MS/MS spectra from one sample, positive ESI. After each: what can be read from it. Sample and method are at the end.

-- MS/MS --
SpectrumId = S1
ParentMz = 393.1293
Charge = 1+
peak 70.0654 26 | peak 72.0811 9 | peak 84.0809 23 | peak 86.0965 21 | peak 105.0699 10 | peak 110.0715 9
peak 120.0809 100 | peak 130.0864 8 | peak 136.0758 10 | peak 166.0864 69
Small ions: 120.0809 C8H10N+, 105.0699 C8H9+, 86.0965 C5H12N+, 84.0809 C5H10N+, 70.0654 C4H8N+. No confident formula. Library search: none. Observed at 31 s.

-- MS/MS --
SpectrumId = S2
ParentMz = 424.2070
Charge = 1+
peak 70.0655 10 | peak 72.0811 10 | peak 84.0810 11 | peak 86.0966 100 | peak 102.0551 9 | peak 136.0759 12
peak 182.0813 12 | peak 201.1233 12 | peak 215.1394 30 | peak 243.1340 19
Fragments: 243.1340 C11H19N2O4+, 215.1394 C10H19N2O3+, 136.0759 C8H10NO+, 86.0966 C5H12N+. Tentatively Glu-Leu-Tyr, CC(C)CC(NC(=O)C(N)CCC(=O)O)C(=O)NC(Cc1ccc(O)cc1)C(=O)O or a related isomer (C20H29N3O7, [M+H]+). Class: Polypeptides. Observed at 129 s.
Ranked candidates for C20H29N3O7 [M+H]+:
  0.07 Glu-Leu-Tyr, CC(C)CC(NC(=O)C(N)CCC(=O)O)C(=O)NC(Cc1ccc(O)cc1)C(=O)O
  0.05 Leu-Glu-Tyr, CC(C)CC(N)C(=O)NC(CCC(=O)O)C(=O)NC(Cc1ccc(O)cc1)C(=O)O
  0.04 Glu-Ile-Tyr, CCC(C)C(NC(=O)C(N)CCC(=O)O)C(=O)NC(Cc1ccc(O)cc1)C(=O)O
  0.03 Ile-Glu-Tyr, CCC(C)C(N)C(=O)NC(CCC(=O)O)C(=O)NC(Cc1ccc(O)cc1)C(=O)O
  0.81 other

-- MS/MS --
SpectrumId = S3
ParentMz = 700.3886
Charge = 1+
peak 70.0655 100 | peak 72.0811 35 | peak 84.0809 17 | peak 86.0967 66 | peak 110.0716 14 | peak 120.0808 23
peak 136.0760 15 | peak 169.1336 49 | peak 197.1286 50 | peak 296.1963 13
C31H54N7O11+; most likely C31H53N7O11 as [M+H]+. No structure assigned. Class: Polypeptides. A better scan would help confirm this. Observed at 171 s.

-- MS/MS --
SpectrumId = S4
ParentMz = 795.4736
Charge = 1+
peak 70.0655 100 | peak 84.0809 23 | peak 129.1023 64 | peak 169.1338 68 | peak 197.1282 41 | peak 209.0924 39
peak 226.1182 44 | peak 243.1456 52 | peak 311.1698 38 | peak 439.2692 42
Fragment formulas: 243.1456 C10H19N4O3+, 226.1182 C10H16N3O3+, 197.1282 C10H17N2O2+, 169.1338 C9H17N2O+, 129.1023 C6H13N2O+, 70.0655 C4H8N+. C36H63N10O10+; most likely C36H62N10O10 as [M+H]+. No structure assigned. Observed at 121 s.

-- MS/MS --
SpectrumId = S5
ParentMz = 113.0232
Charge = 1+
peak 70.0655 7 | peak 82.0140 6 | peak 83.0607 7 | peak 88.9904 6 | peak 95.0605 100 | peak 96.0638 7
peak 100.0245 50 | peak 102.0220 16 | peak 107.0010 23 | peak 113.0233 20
No confident formula. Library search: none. Observed at 14 s.

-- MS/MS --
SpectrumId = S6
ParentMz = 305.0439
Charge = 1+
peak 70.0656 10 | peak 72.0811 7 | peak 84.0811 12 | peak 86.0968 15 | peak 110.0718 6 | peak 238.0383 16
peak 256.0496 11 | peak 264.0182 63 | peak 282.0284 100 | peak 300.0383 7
Small ions: 86.0968 C5H12N+, 84.0811 C5H10N+, 72.0811 C4H10N+, 70.0656 C4H8N+. No confident formula. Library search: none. Observed at 89 s.

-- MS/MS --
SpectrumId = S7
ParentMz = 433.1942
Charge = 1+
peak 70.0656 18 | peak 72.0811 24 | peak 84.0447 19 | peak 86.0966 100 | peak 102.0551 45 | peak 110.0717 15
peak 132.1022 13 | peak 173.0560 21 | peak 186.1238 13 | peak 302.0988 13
Main product ions: 102.0551 C4H8NO2+, 86.0966 C5H12N+, 72.0811 C4H10N+. Tentative composition C17H29N4O9+. Observed at 57 s.

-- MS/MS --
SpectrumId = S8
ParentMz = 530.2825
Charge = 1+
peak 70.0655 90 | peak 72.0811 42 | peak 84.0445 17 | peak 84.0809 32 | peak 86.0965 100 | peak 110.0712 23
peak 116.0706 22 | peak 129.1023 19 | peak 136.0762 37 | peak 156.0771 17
C23H40N5O9+; most likely C23H39N5O9 as [M+H]+. No structure assigned. A better scan would help confirm this. Observed at 127 s.

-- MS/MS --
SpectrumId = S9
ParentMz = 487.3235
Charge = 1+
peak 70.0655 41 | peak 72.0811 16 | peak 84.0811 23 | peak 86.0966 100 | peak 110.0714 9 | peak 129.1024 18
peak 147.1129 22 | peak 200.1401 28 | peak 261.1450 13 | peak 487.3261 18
C22H43N6O6+; most likely C22H42N6O6 as [M+H]+. No structure assigned. A better scan would help confirm this. Observed at 61 s.

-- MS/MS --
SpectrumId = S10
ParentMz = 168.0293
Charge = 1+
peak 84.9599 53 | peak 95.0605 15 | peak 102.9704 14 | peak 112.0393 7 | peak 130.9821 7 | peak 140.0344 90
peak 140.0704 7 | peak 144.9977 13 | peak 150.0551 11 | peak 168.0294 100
Losses from the precursor: CO to 140.0344. Main product ions: 140.0344 C6H6NO3+, 112.0393 C5H6NO2+. Tentatively 2,6-Pyridinedicarboxylic acid, O=C(O)c1cccc(C(=O)O)n1 (C7H5NO4, [M+H]+). Observed at 26 s.

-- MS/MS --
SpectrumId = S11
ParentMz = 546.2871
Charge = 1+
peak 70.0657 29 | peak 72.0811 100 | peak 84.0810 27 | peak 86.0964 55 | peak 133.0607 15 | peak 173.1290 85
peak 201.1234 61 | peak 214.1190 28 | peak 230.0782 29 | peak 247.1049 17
Small ions: 86.0964 C5H12N+, 84.0810 C5H10N+, 72.0811 C4H10N+, 70.0657 C4H8N+. No confident formula. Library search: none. Observed at 56 s.

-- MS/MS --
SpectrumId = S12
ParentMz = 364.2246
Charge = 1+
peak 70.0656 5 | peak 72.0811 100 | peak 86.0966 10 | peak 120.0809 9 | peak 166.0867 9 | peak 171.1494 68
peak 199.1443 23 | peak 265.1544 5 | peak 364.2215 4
Likely Val-Val-Phe, CC(C)C(N)C(=O)NC(C(=O)NC(Cc1ccccc1)C(=O)O)C(C)C or a close isomer (C19H29N3O4, [M+H]+). Observed at 166 s.
Ranked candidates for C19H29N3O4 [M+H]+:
  0.76 Val-Val-Phe, CC(C)C(N)C(=O)NC(C(=O)NC(Cc1ccccc1)C(=O)O)C(C)C
  0.24 other

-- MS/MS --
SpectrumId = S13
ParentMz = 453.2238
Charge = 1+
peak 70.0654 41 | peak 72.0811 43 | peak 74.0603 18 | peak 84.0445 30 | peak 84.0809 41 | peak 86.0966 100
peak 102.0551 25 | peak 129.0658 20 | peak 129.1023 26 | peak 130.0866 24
Small ions: 86.0966 C5H12N+, 84.0809 C5H10N+, 84.0445 C4H6NO+, 72.0811 C4H10N+, 70.0654 C4H8N+. Formula candidates: C22H33N2O8+ (score 0.44, explains 93%). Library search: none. Observed at 127 s.

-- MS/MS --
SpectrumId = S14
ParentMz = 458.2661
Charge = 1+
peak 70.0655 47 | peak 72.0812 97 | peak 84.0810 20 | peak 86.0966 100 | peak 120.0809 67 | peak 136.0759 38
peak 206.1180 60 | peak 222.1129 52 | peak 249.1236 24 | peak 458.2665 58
C21H37N4O7+; most likely C21H36N4O7 as [M+H]+. No structure assigned. What was isolated is the M+1 isotope of that ion. Observed at 154 s.

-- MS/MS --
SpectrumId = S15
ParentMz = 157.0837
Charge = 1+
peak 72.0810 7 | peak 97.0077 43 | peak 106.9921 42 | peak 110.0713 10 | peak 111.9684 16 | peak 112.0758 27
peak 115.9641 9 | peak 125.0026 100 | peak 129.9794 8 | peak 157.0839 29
Ion formula C6H14NaO3+; adduct and structure open. Another ion of the same compound would help confirm this. Some main peaks are unassigned, so the spectrum may be mixed. Observed at 45 s.
